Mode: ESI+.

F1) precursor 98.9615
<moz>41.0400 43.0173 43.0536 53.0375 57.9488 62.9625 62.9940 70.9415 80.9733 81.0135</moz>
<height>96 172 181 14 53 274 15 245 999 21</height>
Likely inorganic or metal-containing ion.

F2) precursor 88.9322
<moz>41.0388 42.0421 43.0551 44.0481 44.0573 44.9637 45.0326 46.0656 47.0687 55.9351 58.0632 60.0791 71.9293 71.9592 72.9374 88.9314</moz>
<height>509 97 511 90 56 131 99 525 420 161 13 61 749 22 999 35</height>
Probably not a sample metabolite as such: iron adduct ion, FeHO2+.

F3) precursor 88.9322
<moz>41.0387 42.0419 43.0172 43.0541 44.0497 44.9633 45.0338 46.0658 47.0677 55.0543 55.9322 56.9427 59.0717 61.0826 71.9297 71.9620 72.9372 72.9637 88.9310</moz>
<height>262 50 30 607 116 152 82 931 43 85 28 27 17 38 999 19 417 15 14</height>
Probably not a sample metabolite as such: iron adduct ion, FeHO2+.

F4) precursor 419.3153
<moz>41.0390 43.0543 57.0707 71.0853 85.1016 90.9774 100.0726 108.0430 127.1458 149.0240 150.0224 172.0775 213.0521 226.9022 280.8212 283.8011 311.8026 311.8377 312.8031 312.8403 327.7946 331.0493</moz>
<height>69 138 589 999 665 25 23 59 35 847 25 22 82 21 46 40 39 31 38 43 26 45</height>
Best ion formula, uncertain: C26H43O4+. The call may need more than this one scan.
Peak assignments: 85.1016 C6H13+; 71.0853 C5H11+; 57.0707 C4H9+; 43.0543 C3H7+; 41.0390 C3H5+

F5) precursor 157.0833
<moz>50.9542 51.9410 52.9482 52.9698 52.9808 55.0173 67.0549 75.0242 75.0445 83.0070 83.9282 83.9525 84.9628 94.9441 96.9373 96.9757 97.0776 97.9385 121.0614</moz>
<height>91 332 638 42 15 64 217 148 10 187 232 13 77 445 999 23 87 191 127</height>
Likely inorganic or metal-containing ion.

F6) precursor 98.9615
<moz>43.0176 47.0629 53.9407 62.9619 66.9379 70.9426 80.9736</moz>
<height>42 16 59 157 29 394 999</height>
Likely inorganic or metal-containing ion.

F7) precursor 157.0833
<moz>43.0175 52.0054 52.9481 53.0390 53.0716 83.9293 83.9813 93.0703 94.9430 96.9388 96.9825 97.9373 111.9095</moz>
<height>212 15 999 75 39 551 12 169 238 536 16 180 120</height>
Likely inorganic or metal-containing ion.

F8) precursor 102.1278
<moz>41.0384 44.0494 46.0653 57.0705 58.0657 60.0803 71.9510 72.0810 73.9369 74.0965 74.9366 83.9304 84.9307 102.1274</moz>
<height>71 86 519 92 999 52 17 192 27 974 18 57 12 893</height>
Likely Triethylamine, CCN(CC)CC (C6H15N, [M+H]+).
Ranked candidates for C6H15N [M+H]+: 0.80 Triethylamine, CCN(CC)CC; 0.20 something else
Peak assignments: 102.1274 C6H16N+ precursor; 74.0965 C4H12N+ loss of C2H4; 72.0810 C4H10N+ loss of C2H6; 60.0803 C3H10N+ loss of C3H6; 58.0657 C3H8N+ loss of C3H8; 57.0705 C4H9+ loss of C2H7N; 46.0653 C2H8N+ loss of C4H8; 44.0494 C2H6N+ loss of C4H10; 41.0384 C3H5+ loss of C3H11N

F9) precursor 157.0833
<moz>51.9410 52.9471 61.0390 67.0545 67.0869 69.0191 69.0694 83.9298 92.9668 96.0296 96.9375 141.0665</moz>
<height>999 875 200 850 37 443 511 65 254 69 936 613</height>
Not annotated.

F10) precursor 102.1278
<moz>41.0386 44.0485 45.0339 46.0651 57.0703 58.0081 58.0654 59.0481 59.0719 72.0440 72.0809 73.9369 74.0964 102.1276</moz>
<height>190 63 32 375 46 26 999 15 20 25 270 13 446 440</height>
Likely Triethylamine, CCN(CC)CC (C6H15N, [M+H]+). Class: Organonitrogen compounds.
Ranked candidates for C6H15N [M+H]+: 0.80 Triethylamine, CCN(CC)CC; 0.20 something else
Peak assignments: 102.1276 C6H16N+ precursor; 74.0964 C4H12N+ loss of C2H4; 72.0809 C4H10N+ loss of C2H6; 58.0654 C3H8N+ loss of C3H8; 57.0703 C4H9+ loss of C2H7N; 46.0651 C2H8N+ loss of C4H8; 44.0485 C2H6N+ loss of C4H10; 41.0386 C3H5+ loss of C3H11N

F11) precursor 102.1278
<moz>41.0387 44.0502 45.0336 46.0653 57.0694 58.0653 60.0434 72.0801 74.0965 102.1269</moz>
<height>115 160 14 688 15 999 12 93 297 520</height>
Likely Triethylamine, CCN(CC)CC (C6H15N, [M+H]+).
Ranked candidates for C6H15N [M+H]+: 0.80 Triethylamine, CCN(CC)CC; 0.20 something else
Peak assignments: 102.1269 C6H16N+ precursor; 74.0965 C4H12N+ loss of C2H4; 72.0801 C4H10N+ loss of C2H6; 58.0653 C3H8N+ loss of C3H8; 46.0653 C2H8N+ loss of C4H8; 44.0502 C2H6N+ loss of C4H10; 41.0387 C3H5+ loss of C3H11N

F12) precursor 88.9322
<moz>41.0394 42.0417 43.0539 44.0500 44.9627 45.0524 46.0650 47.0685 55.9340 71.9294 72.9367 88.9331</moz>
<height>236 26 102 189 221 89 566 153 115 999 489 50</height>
Probably not a sample metabolite as such: iron adduct ion, FeHO2+.

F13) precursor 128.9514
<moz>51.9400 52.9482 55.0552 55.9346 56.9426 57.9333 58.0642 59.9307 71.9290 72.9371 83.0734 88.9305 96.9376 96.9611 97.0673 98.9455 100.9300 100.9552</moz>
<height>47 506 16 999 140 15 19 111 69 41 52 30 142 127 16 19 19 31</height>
Likely inorganic or metal-containing ion.

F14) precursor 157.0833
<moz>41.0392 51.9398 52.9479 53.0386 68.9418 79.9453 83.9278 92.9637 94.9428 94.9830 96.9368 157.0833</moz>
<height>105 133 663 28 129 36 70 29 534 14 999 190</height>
Likely inorganic or metal-containing ion.

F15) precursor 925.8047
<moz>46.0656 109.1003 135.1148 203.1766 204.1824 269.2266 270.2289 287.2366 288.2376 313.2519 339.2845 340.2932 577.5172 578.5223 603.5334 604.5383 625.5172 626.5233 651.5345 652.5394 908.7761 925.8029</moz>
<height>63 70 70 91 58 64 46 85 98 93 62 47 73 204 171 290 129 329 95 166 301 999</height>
Neutral losses: NH3 to 908.7761. Small ions: 109.1003 C8H13+, 46.0656 C2H8N+.

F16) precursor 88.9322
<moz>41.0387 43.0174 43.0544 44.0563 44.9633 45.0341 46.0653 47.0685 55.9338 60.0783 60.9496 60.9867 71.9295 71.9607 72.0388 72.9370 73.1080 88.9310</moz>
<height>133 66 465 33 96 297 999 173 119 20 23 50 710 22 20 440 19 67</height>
Probably not a sample metabolite as such: iron adduct ion, FeHO2+.

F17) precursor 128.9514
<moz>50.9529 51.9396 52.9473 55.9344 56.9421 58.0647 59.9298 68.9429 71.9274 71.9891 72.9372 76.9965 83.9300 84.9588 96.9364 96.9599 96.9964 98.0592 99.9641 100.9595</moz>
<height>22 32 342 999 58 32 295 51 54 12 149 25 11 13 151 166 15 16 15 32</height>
Likely inorganic or metal-containing ion.

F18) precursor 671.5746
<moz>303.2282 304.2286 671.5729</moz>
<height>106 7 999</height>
A weak lead: CE 18:2, C45H76O2, [M+Na]+.
Peak assignments: 671.5729 C45H76NaO2+ precursor; 303.2282 C18H32NaO2+

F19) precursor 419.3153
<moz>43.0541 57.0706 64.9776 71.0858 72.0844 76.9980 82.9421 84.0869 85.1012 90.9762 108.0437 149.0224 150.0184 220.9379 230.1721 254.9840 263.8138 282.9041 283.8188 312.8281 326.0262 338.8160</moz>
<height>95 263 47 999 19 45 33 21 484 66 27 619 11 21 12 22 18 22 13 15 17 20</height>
Best ion formula, uncertain: C26H43O4+. The call may need more than this one scan.
Peak assignments: 149.0224 C8H5O3+; 85.1012 C6H13+; 71.0858 C5H11+; 57.0706 C4H9+; 43.0541 C3H7+

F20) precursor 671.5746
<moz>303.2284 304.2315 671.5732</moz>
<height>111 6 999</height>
A weak lead: CE 18:2, C45H76O2, [M+Na]+.
Peak assignments: 671.5732 C45H76NaO2+ precursor; 303.2284 C18H32NaO2+

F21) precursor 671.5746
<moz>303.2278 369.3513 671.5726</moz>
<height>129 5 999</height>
A weak lead: CE 18:2, C45H76O2, [M+Na]+.
Peak assignments: 671.5726 C45H76NaO2+ precursor; 369.3513 C27H45+; 303.2278 C18H32NaO2+

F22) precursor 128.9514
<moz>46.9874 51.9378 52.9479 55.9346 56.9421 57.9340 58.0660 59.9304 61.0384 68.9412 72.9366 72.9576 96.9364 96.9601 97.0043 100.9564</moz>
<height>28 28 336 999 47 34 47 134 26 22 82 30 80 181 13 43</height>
Likely inorganic or metal-containing ion.

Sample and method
Species: Homo sapiens
Mass spectrometer: 6545 Q-TOF LC/MS
Project: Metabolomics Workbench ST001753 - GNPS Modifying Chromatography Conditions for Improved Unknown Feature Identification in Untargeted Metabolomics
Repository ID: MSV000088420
